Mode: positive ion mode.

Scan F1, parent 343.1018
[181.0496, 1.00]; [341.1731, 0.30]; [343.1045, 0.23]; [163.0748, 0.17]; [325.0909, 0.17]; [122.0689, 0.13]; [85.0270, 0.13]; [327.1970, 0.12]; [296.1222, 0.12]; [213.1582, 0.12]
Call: Best ion formula, uncertain: C15H19O9+. Retention time: 2.8 min.
Peaks: 343.1045 precursor | 325.0909 C15H17O8+ loss of H2O | 181.0496 C9H9O4+ | 163.0748 C10H11O2+ | 85.0270 C4H5O2+

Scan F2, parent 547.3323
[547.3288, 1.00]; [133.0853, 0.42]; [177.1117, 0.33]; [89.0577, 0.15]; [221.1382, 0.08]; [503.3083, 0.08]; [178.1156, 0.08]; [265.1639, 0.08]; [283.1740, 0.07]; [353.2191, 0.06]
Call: Tentatively dodecaethylene glycol, OCCOCCOCCOCCOCCOCCOCCOCCOCCOCCOCCOCCO (C24H50O13, [M+H]+). Retention time: 2.9 min.
Chance of each structure for C24H50O13 [M+H]+: dodecaethylene glycol, OCCOCCOCCOCCOCCOCCOCCOCCOCCOCCOCCOCCO, p=0.68 | none of these, p=0.32
Peaks: 547.3288 precursor | 503.3083 C22H47O12+ loss of C2H4O | 353.2191 C16H33O8+ | 283.1740 C12H27O7+ | 265.1639 C12H25O6+ | 221.1382 C10H21O5+ | 177.1117 C8H17O4+ | 133.0853 C6H13O3+

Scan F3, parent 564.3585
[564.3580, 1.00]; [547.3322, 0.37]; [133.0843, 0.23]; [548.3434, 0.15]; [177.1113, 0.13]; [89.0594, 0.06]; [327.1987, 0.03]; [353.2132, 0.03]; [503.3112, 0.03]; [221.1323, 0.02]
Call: Likely dodecaethylene glycol, OCCOCCOCCOCCOCCOCCOCCOCCOCCOCCOCCOCCO (C24H50O13, [M+NH4]+). Retention time: 2.9 min.
Chance of each structure for C24H50O13 [M+NH4]+: dodecaethylene glycol, OCCOCCOCCOCCOCCOCCOCCOCCOCCOCCOCCOCCO, p=0.80 | none of these, p=0.20
Peaks: 564.3580 precursor | 547.3322 C24H51O13+ loss of NH3 | 327.1987 C14H31O8+ (piece *OCCOCCOCCOCCOCCOCCOCCO) | 221.1323 C17H17+ | 177.1113 C8H17O4+ (piece *CCOCCOCCOCCO) | 89.0594 C4H9O2+ (piece *CCOCCO)

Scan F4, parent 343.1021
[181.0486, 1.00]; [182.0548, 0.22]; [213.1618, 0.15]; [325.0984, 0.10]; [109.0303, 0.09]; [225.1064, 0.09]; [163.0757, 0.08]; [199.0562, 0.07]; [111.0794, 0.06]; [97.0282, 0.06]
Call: C15H19O9+; most likely C15H18O9 as [M+H]+. No structure assigned. This scan alone may not settle the call. Retention time: 2.9 min.
Peaks: 181.0486 C9H9O4+ | 163.0757 C10H11O2+ | 111.0794 C7H11O+ | 97.0282 C5H5O2+

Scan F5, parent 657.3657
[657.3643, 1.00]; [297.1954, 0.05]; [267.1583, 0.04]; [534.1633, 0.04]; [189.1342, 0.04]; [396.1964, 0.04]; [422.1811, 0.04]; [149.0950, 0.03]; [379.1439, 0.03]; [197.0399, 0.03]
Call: Best ion formula, uncertain: C28H58NaO15+. This ion alone may not settle the call. Retention time: 2.9 min.

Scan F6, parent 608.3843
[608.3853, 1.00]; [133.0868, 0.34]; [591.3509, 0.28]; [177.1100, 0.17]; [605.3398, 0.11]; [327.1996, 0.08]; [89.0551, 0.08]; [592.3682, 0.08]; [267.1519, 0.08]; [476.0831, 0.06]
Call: Best ion formula, uncertain: C26H58NO14+. This scan alone may not settle the call. Retention time: 2.9 min.

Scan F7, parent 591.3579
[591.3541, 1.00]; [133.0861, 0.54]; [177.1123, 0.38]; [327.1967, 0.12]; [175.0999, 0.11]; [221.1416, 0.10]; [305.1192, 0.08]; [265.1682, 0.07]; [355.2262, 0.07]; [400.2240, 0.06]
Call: Likely HO-PEG13-OH, OCCOCCOCCOCCOCCOCCOCCOCCOCCOCCOCCOCCOCCO (C26H54O14, [M+H]+). Class: Organooxygen compounds. This scan alone may not settle the call. Retention time: 3.0 min.
Chance of each structure for C26H54O14 [M+H]+: HO-PEG13-OH, OCCOCCOCCOCCOCCOCCOCCOCCOCCOCCOCCOCCOCCO, p=0.87 | none of these, p=0.13
Peaks: 591.3541 precursor | 177.1123 C8H17O4+ (piece *CCOCCOCCOCCO) | 133.0861 C6H13O3+ (piece *CCOCCOCCO)

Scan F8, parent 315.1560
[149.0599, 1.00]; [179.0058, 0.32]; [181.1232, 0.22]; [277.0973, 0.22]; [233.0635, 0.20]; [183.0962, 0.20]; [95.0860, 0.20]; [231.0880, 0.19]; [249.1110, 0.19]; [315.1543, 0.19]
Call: Best ion formula, uncertain: C19H23O4+. This scan alone may not settle the call. Some main peaks are unassigned, so the spectrum may be mixed. Retention time: 3.0 min.

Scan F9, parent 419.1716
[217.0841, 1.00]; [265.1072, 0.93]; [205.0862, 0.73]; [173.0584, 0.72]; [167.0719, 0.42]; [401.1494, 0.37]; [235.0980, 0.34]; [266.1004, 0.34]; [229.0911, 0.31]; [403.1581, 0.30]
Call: Tentatively syringaresinol, COc1cc(C2OCC3C(c4cc(OC)c(O)c(OC)c4)OCC23)cc(OC)c1O (C22H26O8, [M+H]+). Retention time: 3.0 min.

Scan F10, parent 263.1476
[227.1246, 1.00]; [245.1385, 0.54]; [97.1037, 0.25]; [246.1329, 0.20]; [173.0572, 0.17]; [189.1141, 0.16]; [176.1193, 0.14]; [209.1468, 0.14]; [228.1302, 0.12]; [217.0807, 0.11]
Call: Ion formula C12H23O6+; adduct and structure open. This scan alone may not settle the call. Retention time: 3.0 min.

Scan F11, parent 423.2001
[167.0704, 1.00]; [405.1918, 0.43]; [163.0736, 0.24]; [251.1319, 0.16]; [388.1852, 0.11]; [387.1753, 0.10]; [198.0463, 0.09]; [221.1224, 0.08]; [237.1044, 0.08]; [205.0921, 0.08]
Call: C22H31O8+; most likely C22H30O8 as [M+H]+. No structure assigned. Retention time: 3.0 min.
Chance of each structure for C22H30O8 [M+H]+: 5,5'-Dimethoxysecoisolariciresinol, COc1cc(CC(CO)C(CO)Cc2cc(OC)c(O)c(OC)c2)cc(OC)c1O, p=0.38 | 1,4-bis(3,4,5-trimethoxyphenyl)butane-1,4-diol, COc1cc(C(O)CCC(O)c2cc(OC)c(OC)c(OC)c2)cc(OC)c1OC, p=0.06 | none of these, p=0.56
Peaks: 405.1918 C22H29O7+ loss of H2O | 167.0704 C9H11O3+

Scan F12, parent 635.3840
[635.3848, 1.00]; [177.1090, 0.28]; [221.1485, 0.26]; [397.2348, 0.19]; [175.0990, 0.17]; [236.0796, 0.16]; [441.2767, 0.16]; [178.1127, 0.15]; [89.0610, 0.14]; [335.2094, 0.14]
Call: Best ion formula, uncertain: C28H59O15+. This scan alone may not settle the call. Retention time: 3.0 min.

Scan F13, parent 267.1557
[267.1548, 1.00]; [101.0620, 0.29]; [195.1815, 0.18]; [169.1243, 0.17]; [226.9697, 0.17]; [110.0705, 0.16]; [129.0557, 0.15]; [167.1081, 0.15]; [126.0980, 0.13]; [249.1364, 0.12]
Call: Best ion formula, uncertain: C13H24NaO4+. This scan alone may not settle the call. Retention time: 3.0 min.

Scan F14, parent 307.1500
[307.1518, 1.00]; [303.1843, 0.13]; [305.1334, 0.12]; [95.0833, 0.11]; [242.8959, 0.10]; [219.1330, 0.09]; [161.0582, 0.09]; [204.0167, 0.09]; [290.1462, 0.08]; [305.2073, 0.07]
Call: Best ion formula, uncertain: C15H24NaO5+. This scan alone may not settle the call. Retention time: 3.1 min.

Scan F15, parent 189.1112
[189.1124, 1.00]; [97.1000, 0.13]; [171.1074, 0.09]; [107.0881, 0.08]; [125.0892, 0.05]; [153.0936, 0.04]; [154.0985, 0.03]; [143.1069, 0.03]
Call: Ion formula C9H17O4+; adduct and structure open. This scan alone may not settle the call. Retention time: 3.1 min.

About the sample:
Sample origin: Homo sapiens
Mass spectrometer: maXis
Preparation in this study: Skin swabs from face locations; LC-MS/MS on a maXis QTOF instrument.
Run details: material: facial skin swab; treatment: Colgate facial cleanser; time: day 14, 84 hours after use
Project: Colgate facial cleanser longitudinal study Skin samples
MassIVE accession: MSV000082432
